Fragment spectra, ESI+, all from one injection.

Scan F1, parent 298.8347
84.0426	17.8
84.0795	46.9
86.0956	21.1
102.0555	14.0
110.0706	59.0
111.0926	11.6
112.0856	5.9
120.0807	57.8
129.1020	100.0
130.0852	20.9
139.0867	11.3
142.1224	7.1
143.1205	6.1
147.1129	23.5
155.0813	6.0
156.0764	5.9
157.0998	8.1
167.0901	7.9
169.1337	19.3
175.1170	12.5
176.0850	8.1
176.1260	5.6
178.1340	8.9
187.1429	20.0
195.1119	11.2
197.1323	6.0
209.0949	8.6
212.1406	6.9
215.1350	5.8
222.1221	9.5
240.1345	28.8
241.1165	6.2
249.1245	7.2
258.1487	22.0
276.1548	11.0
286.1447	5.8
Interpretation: Small ions: 86.0956 C5H12N+, 84.0795 C5H10N+. Observed at 3.7 min.

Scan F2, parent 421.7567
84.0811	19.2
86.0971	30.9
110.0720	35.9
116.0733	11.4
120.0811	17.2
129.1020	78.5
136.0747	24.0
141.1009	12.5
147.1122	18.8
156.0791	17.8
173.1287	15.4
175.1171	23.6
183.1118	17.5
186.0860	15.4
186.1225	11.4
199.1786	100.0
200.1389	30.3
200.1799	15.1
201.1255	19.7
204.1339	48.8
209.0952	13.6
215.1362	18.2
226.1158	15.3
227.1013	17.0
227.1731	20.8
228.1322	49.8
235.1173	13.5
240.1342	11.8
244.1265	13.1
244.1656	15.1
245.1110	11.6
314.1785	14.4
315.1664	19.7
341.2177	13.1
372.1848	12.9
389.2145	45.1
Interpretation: Small ions: 120.0811 C8H10N+, 86.0971 C5H12N+, 84.0811 C5H10N+. Observed at 3.7 min.

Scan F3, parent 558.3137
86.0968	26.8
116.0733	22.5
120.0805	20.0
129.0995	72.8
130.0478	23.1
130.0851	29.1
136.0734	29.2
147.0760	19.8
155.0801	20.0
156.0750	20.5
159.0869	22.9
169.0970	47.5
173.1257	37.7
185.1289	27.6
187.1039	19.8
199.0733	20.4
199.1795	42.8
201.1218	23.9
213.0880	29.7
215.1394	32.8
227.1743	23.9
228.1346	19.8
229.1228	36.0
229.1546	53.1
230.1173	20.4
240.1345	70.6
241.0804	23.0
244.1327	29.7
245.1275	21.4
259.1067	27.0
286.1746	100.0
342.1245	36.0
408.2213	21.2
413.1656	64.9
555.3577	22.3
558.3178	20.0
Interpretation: Small ions: 120.0805 C8H10N+, 86.0968 C5H12N+. Observed at 3.7 min.

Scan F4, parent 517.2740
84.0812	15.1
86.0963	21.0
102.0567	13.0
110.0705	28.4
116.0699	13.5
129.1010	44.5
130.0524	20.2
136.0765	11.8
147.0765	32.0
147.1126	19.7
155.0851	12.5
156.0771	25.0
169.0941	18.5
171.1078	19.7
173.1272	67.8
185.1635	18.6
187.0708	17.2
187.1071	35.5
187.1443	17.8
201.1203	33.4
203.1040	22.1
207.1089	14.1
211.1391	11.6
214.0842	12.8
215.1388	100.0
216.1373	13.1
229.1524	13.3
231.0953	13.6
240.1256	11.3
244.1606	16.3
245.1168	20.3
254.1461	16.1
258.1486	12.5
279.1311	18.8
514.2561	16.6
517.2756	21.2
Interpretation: Small ions: 155.0851 C12H11+, 116.0699 C5H10NO2+, 86.0963 C5H12N+, 84.0812 C5H10N+. Observed at 3.7 min.

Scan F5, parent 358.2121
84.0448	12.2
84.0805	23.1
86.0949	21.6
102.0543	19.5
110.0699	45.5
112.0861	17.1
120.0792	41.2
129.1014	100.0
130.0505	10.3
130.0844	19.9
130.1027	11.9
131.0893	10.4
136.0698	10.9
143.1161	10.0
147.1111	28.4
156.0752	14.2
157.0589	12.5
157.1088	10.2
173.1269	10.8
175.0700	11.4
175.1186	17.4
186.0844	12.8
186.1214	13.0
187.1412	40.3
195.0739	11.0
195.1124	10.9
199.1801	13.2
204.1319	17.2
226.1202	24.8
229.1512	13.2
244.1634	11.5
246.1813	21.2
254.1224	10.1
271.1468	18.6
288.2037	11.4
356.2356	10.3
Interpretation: Small ions: 147.1111 C6H15N2O2+, 102.0543 C4H8NO2+, 86.0949 C5H12N+, 84.0805 C5H10N+, 84.0448 C4H6NO+. Formula candidates: C20H28N3O3+ (82% of fragment height). Observed at 3.8 min.

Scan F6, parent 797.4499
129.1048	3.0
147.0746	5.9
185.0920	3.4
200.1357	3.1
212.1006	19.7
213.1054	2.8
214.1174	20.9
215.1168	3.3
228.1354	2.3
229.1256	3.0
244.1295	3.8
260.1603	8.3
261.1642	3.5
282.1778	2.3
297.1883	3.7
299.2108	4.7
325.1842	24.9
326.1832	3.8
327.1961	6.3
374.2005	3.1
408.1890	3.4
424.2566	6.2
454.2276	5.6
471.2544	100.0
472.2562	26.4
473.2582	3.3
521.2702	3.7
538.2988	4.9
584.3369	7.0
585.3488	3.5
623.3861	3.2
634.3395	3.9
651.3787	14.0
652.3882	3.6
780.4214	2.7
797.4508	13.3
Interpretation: Assigned ions: 299.2108 C19H27N2O+, 214.1174 C9H16N3O3+. Tentative composition C35H61N10O11+. (p = 0.75). Observed at 3.8 min.

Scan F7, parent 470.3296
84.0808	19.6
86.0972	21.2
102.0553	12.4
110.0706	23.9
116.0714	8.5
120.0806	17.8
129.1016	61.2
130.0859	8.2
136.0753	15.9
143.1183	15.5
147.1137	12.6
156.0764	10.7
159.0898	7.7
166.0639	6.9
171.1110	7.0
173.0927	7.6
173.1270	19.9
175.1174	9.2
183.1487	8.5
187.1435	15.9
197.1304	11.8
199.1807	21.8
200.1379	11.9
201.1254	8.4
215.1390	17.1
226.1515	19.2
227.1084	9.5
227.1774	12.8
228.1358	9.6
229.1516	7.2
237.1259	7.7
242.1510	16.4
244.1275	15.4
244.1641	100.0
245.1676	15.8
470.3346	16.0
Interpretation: Small ions: 143.1183 C7H15N2O+, 120.0806 C8H10N+, 102.0553 C4H8NO2+, 86.0972 C5H12N+, 84.0808 C5H10N+. Observed at 3.8 min.

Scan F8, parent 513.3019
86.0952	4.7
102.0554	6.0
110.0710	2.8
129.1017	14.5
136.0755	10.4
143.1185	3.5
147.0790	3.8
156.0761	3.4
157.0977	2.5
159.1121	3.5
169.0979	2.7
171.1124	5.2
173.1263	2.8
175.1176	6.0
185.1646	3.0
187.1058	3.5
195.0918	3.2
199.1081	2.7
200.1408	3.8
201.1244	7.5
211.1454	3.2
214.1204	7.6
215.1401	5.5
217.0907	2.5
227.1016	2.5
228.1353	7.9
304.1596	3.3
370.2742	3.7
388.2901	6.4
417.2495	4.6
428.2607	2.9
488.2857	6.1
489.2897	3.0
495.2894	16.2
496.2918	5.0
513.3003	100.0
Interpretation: Precursor loses H2O to 495.2894. Small ions: 143.1185 C7H15N2O+, 102.0554 C4H8NO2+, 86.0952 C5H12N+. Formula candidates: C23H41N6O7+ (87% of fragment height); C26H42N4NaO5+ (91% of fragment height). Observed at 3.8 min.

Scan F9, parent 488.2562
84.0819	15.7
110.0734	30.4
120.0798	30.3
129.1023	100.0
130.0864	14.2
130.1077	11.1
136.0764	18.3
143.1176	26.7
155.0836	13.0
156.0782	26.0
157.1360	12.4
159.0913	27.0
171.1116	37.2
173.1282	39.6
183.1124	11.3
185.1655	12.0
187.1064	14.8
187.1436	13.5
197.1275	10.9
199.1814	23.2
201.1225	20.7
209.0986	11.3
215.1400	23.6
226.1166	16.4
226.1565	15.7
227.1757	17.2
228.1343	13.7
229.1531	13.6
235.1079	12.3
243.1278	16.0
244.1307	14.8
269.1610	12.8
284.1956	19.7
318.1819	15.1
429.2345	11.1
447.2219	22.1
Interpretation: Small ions: 130.0864 C6H12NO2+, 129.1023 C6H13N2O+, 120.0798 C8H10N+. Observed at 3.8 min.

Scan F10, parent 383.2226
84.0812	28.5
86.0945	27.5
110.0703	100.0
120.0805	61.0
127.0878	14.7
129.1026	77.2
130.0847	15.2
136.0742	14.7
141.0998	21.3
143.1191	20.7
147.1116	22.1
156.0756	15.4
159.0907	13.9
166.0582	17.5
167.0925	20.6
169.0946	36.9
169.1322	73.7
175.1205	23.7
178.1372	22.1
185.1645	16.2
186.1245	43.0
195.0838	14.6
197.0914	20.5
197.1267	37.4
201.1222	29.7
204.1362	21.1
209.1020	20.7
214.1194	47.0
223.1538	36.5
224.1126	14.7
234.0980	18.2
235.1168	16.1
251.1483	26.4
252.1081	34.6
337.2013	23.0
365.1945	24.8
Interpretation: Small ions: 159.0907 C10H11N2+, 147.1116 C6H15N2O2+, 129.1026 C6H13N2O+, 120.0805 C8H10N+, 84.0812 C5H10N+. Observed at 3.9 min.

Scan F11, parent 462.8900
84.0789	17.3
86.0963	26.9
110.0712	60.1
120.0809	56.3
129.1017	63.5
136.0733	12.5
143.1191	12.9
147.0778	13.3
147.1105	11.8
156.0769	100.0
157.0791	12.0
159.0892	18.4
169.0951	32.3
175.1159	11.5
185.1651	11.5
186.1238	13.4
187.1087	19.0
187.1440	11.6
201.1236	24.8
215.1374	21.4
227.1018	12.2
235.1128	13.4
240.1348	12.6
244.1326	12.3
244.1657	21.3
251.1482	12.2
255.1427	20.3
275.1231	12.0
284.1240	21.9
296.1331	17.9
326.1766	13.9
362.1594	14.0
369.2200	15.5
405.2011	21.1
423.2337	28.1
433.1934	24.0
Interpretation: Small ions: 120.0809 C8H10N+, 86.0963 C5H12N+. Observed at 3.9 min.

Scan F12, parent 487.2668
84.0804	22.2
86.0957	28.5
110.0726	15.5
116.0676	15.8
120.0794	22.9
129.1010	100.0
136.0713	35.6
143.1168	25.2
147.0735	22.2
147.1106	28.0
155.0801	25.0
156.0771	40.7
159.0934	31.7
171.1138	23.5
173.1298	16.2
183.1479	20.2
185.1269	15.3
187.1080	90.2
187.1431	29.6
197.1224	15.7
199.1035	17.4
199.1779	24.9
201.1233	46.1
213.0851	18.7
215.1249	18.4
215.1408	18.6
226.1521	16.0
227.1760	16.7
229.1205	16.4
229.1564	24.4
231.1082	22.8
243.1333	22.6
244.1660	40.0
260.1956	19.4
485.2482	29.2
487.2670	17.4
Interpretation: Small ions: 86.0957 C5H12N+, 84.0804 C5H10N+. Observed at 3.9 min.

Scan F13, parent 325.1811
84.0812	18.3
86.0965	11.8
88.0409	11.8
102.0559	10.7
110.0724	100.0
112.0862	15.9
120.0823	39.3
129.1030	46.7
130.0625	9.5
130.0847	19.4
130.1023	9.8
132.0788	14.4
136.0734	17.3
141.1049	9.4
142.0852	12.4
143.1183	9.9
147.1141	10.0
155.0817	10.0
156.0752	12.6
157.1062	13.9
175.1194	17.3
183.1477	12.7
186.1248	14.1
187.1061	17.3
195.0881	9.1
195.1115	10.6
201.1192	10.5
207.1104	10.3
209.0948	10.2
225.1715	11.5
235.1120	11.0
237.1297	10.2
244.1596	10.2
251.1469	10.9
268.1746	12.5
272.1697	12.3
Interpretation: Small ions: 143.1183 C7H15N2O+, 86.0965 C5H12N+, 84.0812 C5H10N+. Observed at 3.9 min.

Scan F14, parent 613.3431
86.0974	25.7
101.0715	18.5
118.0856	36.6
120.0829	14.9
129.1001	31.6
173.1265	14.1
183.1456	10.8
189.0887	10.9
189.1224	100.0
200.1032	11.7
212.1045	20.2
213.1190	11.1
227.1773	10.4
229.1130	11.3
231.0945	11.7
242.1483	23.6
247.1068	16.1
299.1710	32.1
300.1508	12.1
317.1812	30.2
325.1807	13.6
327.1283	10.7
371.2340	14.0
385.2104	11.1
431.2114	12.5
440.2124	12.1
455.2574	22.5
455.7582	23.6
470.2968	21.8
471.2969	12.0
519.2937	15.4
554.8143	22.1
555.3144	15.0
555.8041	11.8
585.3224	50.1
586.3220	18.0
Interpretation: Small ions: 118.0856 C5H12NO2+, 101.0715 C4H9N2O+. Observed at 4.0 min.

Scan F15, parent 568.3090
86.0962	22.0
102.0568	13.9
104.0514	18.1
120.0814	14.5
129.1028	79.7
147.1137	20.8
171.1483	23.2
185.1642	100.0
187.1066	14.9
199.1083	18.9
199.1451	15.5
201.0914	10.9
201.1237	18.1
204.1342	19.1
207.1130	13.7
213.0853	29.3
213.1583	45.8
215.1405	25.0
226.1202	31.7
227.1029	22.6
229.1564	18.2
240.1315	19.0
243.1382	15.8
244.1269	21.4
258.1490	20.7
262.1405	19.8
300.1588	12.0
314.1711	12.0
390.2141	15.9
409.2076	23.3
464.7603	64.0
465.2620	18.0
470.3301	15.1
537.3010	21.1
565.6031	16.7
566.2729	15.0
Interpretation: Tentative composition C28H43N5NaO6+. Another ion of the same compound would help confirm this. (p = 0.72). Observed at 4.0 min.

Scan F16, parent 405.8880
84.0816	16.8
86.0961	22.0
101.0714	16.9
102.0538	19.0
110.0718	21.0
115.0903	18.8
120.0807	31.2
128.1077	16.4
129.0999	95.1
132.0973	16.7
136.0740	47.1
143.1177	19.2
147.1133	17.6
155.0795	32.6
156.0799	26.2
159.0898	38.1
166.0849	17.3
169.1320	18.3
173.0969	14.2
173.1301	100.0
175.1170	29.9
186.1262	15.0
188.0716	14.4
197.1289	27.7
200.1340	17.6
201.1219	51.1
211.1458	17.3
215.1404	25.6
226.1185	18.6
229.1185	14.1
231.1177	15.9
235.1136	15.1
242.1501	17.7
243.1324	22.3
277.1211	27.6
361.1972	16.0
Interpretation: Small ions: 156.0799 C11H10N+, 120.0807 C8H10N+, 102.0538 C4H8NO2+, 101.0714 C4H9N2O+, 86.0961 C5H12N+, 84.0816 C5H10N+. Observed at 4.0 min.

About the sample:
Organism or sample type: Mus musculus
MS platform: maXis
Preparation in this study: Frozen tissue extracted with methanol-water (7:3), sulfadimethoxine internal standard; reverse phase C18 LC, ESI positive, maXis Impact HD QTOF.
This injection: treatment: gavage of Taurocholic acid; extract: methanol-water (7:3); method: C18 reverse phase, ESI positive, maXis Impact HD; health: healthy; background: antibiotic treated (ampicillin, vancomycin, neomycin, metronidazole); material: duodenum
Title: Antibiotic Mice All Tissue
